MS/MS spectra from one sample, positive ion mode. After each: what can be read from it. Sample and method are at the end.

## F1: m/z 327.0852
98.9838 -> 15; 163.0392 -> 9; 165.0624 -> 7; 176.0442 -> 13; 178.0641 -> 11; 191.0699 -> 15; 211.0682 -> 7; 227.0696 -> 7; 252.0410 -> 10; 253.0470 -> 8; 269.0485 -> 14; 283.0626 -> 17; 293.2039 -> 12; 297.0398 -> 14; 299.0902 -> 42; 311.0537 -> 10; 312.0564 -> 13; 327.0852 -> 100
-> Tentative composition C18H15O6+. Observed at 363 s.

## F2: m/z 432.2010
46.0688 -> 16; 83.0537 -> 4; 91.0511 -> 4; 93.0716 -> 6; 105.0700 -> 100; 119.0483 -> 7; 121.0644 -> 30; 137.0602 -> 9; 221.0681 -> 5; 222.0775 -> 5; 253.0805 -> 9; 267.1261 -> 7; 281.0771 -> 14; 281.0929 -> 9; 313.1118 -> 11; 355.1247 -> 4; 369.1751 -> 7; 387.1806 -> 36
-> Neutral losses: CH3NO to 387.1806. Fragments with one fitting formula: 105.0700 C8H9+. Observed at 323 s.

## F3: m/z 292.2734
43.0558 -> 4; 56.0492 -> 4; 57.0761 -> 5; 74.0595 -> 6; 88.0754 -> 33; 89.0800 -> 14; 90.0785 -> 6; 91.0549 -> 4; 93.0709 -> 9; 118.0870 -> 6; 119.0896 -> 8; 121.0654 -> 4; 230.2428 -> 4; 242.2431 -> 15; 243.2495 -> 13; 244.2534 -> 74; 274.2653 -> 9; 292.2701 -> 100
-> Fragments with one fitting formula: 91.0549 C7H7+, 88.0754 C4H10NO+, 74.0595 C3H8NO+, 56.0492 C3H6N+. Observed at 356 s.

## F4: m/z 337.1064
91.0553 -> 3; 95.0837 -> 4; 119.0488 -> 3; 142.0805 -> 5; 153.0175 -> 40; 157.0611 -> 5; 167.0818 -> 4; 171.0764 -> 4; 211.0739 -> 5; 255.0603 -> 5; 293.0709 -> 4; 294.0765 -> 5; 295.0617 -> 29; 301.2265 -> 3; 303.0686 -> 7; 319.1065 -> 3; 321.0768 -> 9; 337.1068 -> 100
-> Ion C20H17O5+, likely [M+H]+ of C20H16O5; structure open. Class: Isoflavonoids. (p = 0.87). Observed at 387 s.
Peak assignments: 91.0553 C7H7+; 119.0488 C8H7O+; 153.0175 C7H5O4+ loss of C13H12O; 295.0617 C17H11O5+ loss of C3H6; 321.0768 C19H13O5+ loss of CH4; 337.1068 C20H17O5+ precursor
Structure candidates for C20H16O5 [M+H]+, most likely first: 0.13 isoderrone, CC1(C)C=Cc2cc(-c3coc4cc(O)cc(O)c4c3=O)ccc2O1; 0.87 something else

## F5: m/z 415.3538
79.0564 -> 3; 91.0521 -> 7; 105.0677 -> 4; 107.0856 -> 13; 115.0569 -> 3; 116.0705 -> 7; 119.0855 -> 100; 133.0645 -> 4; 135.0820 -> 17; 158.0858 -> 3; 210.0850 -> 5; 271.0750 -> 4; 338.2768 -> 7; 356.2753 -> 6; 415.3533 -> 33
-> Fragments with one fitting formula: 119.0855 C9H11+, 116.0705 C5H10NO2+, 107.0856 C8H11+. Ranked ion formulas (unconfirmed): C23H47N2O4+ (score 0.14, explains 39%). Observed at 384 s.

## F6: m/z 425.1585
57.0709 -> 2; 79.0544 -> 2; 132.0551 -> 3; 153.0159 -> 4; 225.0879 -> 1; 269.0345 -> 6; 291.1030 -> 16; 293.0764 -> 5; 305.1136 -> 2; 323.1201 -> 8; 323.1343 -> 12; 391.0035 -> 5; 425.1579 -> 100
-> Tentative composition C22H26NaO7+. This scan alone may not settle the call. Observed at 319 s.

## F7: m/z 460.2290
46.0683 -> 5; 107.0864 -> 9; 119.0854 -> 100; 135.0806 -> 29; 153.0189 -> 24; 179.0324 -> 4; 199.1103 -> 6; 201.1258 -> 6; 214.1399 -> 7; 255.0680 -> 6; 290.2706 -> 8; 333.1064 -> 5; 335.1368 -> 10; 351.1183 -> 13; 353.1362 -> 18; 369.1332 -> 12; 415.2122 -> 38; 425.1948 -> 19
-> Fragments with one fitting formula: 119.0854 C9H11+, 107.0864 C8H11+. Observed at 358 s.

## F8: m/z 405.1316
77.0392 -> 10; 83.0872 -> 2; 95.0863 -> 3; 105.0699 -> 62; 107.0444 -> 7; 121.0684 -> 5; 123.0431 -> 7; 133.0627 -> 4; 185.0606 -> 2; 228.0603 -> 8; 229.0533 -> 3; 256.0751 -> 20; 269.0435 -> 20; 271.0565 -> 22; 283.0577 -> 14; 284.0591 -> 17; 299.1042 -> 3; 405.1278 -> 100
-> Fragments with one fitting formula: 105.0699 C8H9+, 95.0863 C7H11+, 77.0392 C6H5+. Observed at 380 s.

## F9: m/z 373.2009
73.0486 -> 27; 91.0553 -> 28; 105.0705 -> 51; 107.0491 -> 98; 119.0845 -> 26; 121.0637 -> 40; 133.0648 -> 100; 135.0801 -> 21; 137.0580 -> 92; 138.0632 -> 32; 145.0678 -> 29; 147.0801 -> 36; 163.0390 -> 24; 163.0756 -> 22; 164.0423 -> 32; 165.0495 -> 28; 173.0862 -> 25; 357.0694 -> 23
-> Composition C22H29O5+; not identified further. Another ion of the same compound would help confirm this. Observed at 368 s.

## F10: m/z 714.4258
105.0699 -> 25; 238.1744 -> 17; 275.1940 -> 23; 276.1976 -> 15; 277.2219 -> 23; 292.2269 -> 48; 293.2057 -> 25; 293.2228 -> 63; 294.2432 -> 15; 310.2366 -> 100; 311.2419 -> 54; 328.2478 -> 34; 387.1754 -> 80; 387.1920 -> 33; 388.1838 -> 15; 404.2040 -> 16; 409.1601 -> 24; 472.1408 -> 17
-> Fragments with one fitting formula: 105.0699 C8H9+. Observed at 330 s.

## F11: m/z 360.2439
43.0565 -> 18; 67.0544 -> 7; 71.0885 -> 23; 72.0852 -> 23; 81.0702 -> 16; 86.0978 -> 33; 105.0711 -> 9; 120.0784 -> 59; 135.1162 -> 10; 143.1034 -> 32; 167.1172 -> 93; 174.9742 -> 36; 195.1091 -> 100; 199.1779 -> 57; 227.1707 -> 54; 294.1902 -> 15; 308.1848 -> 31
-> Fragments with one fitting formula: 105.0711 C8H9+, 81.0702 C6H9+, 67.0544 C5H7+. Observed at 387 s.

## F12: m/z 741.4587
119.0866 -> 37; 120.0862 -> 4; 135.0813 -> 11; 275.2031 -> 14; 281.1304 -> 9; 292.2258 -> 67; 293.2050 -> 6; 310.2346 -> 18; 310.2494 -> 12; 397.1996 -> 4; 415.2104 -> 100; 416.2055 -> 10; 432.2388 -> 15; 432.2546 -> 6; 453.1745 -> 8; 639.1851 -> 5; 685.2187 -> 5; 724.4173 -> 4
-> Fragments with one fitting formula: 135.0813 C9H11O+, 119.0866 C9H11+. Observed at 361 s.

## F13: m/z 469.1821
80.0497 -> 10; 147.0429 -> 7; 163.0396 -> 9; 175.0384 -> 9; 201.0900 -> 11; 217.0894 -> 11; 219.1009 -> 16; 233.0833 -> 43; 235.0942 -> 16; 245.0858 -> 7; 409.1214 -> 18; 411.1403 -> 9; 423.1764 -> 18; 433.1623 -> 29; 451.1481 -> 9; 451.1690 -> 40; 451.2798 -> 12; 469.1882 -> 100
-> Neutral losses: 2 H2O to 433.1623, CH2O2 to 423.1764. Fragments with one fitting formula: 80.0497 C5H6N+. Observed at 331 s.

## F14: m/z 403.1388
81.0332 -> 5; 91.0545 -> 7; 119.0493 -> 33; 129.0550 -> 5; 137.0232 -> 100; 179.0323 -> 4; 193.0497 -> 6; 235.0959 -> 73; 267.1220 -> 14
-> Ion C21H23O8+, likely [M+H]+ of C21H22O8; structure open. (p = 0.90). Observed at 341 s.
Peak assignments: 81.0332 C5H5O+; 91.0545 C7H7+; 119.0493 C8H7O+; 129.0550 C6H9O3+; 137.0232 C7H5O3+; 193.0497 C10H9O4+; 235.0959 C13H15O4+ loss of C8H8O4; 267.1220 C14H19O5+ loss of C7H4O3

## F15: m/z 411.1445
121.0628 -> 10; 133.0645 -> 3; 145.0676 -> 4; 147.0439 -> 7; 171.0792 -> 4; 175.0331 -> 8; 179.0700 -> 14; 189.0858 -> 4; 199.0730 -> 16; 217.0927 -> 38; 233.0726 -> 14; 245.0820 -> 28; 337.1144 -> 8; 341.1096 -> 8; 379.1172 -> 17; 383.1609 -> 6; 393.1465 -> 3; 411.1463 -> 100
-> Neutral losses: CH4O to 379.1172. Observed at 386 s.

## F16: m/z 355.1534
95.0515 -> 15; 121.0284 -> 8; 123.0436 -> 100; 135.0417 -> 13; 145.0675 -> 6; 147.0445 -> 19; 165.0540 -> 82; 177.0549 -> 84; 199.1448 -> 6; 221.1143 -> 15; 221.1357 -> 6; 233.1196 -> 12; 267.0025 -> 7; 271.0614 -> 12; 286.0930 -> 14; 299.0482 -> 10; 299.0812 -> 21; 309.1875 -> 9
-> Ion C21H23O5+, likely [M+H]+ of C21H22O5; structure open. (p = 0.84). Observed at 355 s.
Peak assignments: 121.0284 C7H5O2+; 123.0436 C7H7O2+; 147.0445 C9H7O2+; 165.0540 C9H9O3+ loss of C12H14O2; 177.0549 C10H9O3+ loss of C11H14O2; 271.0614 C15H11O5+ loss of C6H12

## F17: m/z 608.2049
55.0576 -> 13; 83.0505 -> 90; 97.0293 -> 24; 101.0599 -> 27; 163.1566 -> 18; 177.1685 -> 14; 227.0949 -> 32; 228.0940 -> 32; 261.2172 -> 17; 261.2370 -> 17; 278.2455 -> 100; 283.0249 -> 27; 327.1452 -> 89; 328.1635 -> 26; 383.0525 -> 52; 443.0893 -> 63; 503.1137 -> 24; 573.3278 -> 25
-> Fragments with one fitting formula: 163.1566 C6H19N4O+, 97.0293 C5H5O2+. Observed at 389 s.

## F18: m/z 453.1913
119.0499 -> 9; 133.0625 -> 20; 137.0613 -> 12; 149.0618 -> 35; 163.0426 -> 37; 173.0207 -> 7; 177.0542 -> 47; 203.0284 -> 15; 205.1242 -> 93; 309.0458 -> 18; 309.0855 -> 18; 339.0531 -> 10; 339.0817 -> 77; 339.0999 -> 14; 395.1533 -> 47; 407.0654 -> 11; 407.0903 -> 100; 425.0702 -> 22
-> Tentative composition C26H29O7+. Another ion of the same compound would help confirm this. Much of the strong signal is not assigned to this ion. Observed at 344 s.

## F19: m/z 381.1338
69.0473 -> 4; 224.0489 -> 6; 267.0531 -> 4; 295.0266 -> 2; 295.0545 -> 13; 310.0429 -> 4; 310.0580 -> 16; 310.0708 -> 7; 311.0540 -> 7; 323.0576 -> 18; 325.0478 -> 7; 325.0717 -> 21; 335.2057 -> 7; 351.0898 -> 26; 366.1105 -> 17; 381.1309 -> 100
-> Tentative composition C22H21O6+. Observed at 336 s.

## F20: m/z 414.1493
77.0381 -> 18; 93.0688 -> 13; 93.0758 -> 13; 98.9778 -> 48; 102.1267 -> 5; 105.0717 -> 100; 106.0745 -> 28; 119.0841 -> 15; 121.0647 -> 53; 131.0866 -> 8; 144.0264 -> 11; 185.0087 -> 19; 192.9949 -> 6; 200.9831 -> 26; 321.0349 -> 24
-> Fragments with one fitting formula: 131.0866 C10H11+, 77.0381 C6H5+. Observed at 326 s.

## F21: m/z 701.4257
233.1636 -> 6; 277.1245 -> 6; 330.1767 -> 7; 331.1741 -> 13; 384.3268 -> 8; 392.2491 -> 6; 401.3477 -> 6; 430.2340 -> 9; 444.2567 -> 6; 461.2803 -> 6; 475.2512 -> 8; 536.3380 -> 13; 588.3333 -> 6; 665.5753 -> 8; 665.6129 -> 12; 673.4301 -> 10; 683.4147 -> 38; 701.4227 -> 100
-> Neutral losses: H2O to 683.4147, CO to 673.4301. Observed at 384 s.

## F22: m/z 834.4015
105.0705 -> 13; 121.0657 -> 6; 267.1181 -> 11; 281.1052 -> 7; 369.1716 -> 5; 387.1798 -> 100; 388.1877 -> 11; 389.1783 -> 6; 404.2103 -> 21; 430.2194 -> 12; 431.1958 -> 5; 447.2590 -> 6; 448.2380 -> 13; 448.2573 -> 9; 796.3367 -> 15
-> Fragments with one fitting formula: 121.0657 C8H9O+, 105.0705 C8H9+. Observed at 326 s.

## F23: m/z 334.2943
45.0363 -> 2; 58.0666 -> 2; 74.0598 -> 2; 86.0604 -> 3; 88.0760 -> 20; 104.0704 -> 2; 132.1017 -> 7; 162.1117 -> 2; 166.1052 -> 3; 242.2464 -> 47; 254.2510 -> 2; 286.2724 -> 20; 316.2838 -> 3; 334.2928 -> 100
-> Fragments with one fitting formula: 88.0760 C4H10NO+, 86.0604 C4H8NO+. Observed at 351 s.

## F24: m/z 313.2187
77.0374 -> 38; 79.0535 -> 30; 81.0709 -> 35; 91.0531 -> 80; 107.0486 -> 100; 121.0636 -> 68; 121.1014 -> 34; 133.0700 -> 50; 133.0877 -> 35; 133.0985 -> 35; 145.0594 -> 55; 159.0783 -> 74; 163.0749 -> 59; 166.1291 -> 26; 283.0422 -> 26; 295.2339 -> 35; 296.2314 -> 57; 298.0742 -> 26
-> Fragments with one fitting formula: 121.1014 C9H13+, 81.0709 C6H9+. Observed at 341 s.

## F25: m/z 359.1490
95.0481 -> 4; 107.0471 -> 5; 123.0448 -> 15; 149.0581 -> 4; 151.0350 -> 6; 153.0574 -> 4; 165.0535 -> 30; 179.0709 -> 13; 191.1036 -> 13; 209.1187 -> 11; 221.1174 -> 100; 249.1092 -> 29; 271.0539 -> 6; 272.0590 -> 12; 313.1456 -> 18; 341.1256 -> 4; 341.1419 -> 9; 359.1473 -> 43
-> Ion C20H23O6+, likely [M+H]+ of C20H22O6; structure open. (p = 0.87). Observed at 379 s.
Peak assignments: 123.0448 C7H7O2+; 179.0709 C10H11O3+ loss of C10H12O3; 209.1187 C12H17O3+ loss of C8H6O3; 221.1174 C13H17O3+ loss of C7H6O3; 313.1456 C19H21O4+ loss of CH2O2; 359.1473 C20H23O6+ precursor

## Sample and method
Source given for the study: unidentified soil organisms
Instrument: TripleTOF 5600
Material: soil
Method: positive mode, TripleTOF 5600
Title: Nitrogen deposition soil samples
